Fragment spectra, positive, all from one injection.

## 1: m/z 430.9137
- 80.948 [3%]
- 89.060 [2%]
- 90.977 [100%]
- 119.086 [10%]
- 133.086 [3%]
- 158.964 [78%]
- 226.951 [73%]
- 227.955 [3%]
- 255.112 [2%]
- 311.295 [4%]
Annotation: Probably not a sample metabolite as such: salt cluster ion, C6H6O12Na7+. (p = 0.84). Eluted at 5.7 min.

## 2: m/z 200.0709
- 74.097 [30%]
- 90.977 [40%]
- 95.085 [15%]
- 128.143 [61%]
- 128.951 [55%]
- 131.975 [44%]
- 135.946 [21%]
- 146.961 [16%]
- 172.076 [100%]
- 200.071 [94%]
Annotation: Losses from the precursor: CO to 172.076. Eluted at 5.7 min.

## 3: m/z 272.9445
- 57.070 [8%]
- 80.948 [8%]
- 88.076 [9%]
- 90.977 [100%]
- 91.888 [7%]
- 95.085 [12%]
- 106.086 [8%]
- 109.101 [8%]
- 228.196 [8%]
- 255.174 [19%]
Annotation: Likely inorganic or metal-containing ion. A better scan would help confirm this. (p = 0.78). Eluted at 5.8 min.

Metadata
Sample: blank or medium control
